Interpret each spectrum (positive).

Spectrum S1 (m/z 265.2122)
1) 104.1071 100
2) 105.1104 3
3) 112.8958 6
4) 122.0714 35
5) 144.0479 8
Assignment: Low-mass fragments fit 122.0714 C6H8N3+, 104.1071 C5H14NO+. Formula: undetermined. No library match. Retention time: 0.3 min.

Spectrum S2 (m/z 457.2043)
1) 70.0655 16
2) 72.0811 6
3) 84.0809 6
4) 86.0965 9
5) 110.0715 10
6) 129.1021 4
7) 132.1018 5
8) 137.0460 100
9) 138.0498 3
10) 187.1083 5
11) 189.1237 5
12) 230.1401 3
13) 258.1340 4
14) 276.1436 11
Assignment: Best ion formula, uncertain: C21H30N4NaO6+. This ion alone may not settle the call. Estimated probability 0.74. Retention time: 0.4 min.
Peaks: 70.0655: C4H8N+ | 72.0811: C4H10N+ | 84.0809: C5H10N+ | 86.0965: C5H12N+ | 110.0715: C5H8N3+ | 132.1018: C6H14NO2+ | 137.0460: C5H5N4O+ | 187.1083: C8H15N2O3+ | 189.1237: C8H17N2O3+ | 276.1436: C12H22NO6+

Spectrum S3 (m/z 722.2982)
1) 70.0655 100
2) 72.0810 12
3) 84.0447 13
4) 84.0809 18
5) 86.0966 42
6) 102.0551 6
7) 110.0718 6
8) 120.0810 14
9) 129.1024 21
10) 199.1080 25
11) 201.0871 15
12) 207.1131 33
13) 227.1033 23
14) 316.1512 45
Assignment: Likely formula C31H43N7O13 ([M+H]+, ion C31H44N7O13+). Likely class: Polypeptides. Estimated probability 0.89. Retention time: 2.5 min.
Candidates for C31H43N7O13 [M+H]+, with the chance of each: CC(NC(=O)C(CCC(=O)O)NC(=O)C1CCCN1C(=O)C(CC(=O)O)NC(=O)CNC(=O)C(Cc1ccccc1)NC(=O)C(N)CO)C(=O)O (in silico) 17% | other 83%
Peaks: 70.0655: C4H8N+ | 72.0810: C4H10N+ | 84.0447: C4H6NO+ | 84.0809: C5H10N+ | 86.0966: C5H12N+ | 102.0551: C4H8NO2+ | 110.0718: C5H8N3+ | 120.0810: C8H10N+ | 129.1024: C6H13N2O+ | 199.1080: C9H15N2O3+ | 201.0871: C8H13N2O4+ | 207.1131: C11H15N2O2+
